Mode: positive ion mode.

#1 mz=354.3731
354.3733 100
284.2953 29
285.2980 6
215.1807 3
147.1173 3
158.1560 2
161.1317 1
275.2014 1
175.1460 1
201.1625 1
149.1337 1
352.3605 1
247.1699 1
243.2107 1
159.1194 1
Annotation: Likely formula C23H47NO ([M+H]+, ion C23H48NO+). A better scan would help confirm this. Estimated probability 0.88. Observed at 368 s.
Peak assignments: 354.3733 C23H48NO+ (precursor); 284.2953 C18H38NO+ loss of C5H10
Candidates for C23H47NO [M+H]+, with the chance of each: 10% N,N-dimethylhenicosanamide, CCCCCCCCCCCCCCCCCCCCC(=O)N(C)C; 3% N-propan-2-ylicosanamide, CCCCCCCCCCCCCCCCCCCC(=O)NC(C)C; 87% something else

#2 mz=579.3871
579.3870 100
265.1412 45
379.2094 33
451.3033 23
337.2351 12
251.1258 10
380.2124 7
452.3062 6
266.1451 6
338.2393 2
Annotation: Unknown. Observed at 370 s.

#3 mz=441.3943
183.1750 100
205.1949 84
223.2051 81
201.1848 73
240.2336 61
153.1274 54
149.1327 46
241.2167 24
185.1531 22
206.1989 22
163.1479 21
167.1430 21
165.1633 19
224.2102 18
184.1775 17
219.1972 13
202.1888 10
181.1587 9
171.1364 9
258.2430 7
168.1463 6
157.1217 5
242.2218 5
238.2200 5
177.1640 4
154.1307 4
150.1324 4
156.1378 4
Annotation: Likely formula C27H52O4 ([M+H]+, ion C27H53O4+). Estimated probability 1.00. Observed at 376 s.
Peak assignments: 241.2167 C15H29O2+; 223.2051 C15H27O+; 205.1949 C15H25+; 201.1848 C12H25O2+; 185.1531 C11H21O2+; 183.1750 C12H23O+; 181.1587 C12H21O+; 167.1430 C11H19O+; 165.1633 C12H21+; 163.1479 C12H19+; 157.1217 C9H17O2+; 153.1274 C10H17O+; 149.1327 C11H17+
Candidates for C27H52O4 [M+H]+, with the chance of each: 13% 15-dodecanoyloxypentadecanoic acid, CCCCCCCCCCCC(=O)OCCCCCCCCCCCCCCC(=O)O; 3% CCCCCCCCCCCCC(CC(=O)O)OC(=O)CCCCCCCCCCC (in silico); 84% something else

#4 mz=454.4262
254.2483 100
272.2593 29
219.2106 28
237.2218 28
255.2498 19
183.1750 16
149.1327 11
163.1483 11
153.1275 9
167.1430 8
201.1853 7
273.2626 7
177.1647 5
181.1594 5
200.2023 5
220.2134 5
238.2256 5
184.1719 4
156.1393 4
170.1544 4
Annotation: Likely formula C28H55NO3 ([M+H]+, ion C28H56NO3+). Estimated probability 0.99. Observed at 377 s.
Peak assignments: 272.2593 C16H34NO2+; 254.2483 C16H32NO+; 237.2218 C16H29O+; 219.2106 C16H27+; 201.1853 C12H25O2+; 183.1750 C12H23O+; 181.1594 C12H21O+; 177.1647 C13H21+; 167.1430 C11H19O+; 163.1483 C12H19+; 153.1275 C10H17O+; 149.1327 C11H17+
Candidates for C28H55NO3 [M+H]+, with the chance of each: 10% CCCCCCCCCCCCCC(CC(N)=O)OC(=O)CCCCCCCCCCC (in silico); 90% something else

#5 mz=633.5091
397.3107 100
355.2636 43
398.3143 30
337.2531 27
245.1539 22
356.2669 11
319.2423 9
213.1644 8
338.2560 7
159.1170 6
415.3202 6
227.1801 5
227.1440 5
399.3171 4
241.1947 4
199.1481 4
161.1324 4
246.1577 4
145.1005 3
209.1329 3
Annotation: Composition C39H69O6+; not identified further. Some main peaks are unassigned, so the spectrum may be mixed. Observed at 378 s.

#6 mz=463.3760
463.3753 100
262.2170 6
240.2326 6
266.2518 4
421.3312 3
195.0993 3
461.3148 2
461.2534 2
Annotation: Best ion formula, uncertain: C27H52NaO4+. Another ion of the same compound would help confirm this. Observed at 383 s.

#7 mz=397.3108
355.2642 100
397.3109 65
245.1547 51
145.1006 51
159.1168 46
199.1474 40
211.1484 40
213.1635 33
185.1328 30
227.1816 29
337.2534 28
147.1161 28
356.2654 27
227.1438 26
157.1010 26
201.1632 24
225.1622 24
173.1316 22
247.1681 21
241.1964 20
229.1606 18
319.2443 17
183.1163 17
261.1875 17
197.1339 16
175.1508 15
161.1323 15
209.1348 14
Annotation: Best ion formula, uncertain: C27H41O2+. Estimated probability 0.50. Observed at 384 s.
Peak assignments: 397.3109 C27H41O2+ (precursor); 355.2642 C24H35O2+ loss of C3H6; 337.2534 C24H33O+ loss of C3H8O; 227.1438 C16H19O+; 213.1635 C16H21+; 211.1484 C16H19+; 201.1632 C15H21+; 199.1474 C15H19+; 185.1328 C14H17+; 183.1163 C14H15+; 173.1316 C13H17+; 161.1323 C12H17+; 159.1168 C12H15+; 157.1010 C12H13+; 147.1161 C11H15+; 145.1006 C11H13+

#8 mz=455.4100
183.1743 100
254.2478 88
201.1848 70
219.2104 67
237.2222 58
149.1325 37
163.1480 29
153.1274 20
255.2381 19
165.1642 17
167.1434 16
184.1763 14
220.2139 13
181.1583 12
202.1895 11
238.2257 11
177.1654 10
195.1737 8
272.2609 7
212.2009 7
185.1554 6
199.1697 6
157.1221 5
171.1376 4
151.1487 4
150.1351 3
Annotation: Likely formula C28H54O4 ([M+H]+, ion C28H55O4+). Class: Fatty Acyls. Estimated probability 1.00. Observed at 396 s.
Peak assignments: 237.2222 C16H29O+; 219.2104 C16H27+; 201.1848 C12H25O2+; 199.1697 C12H23O2+; 195.1737 C13H23O+; 183.1743 C12H23O+; 181.1583 C12H21O+; 171.1376 C10H19O2+; 167.1434 C11H19O+; 165.1642 C12H21+; 163.1480 C12H19+; 157.1221 C9H17O2+; 153.1274 C10H17O+; 149.1325 C11H17+
Candidates for C28H54O4 [M+H]+, with the chance of each: 21% 3-dodecanoyloxyhexadecanoic acid, CCCCCCCCCCCCCC(CC(=O)O)OC(=O)CCCCCCCCCCC; 5% 16-dodecanoyloxyhexadecanoic acid, CCCCCCCCCCCC(=O)OCCCCCCCCCCCCCCCC(=O)O; 74% something else

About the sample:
Mass spectrometer: maXis
Run type: standard
Material: synthetic acyl ester mixture with fatty acid C12:0
Method: LC-MS/MS, maXis Q-ToF, positive mode
Data set: Synthetic mixtures of acyl esters
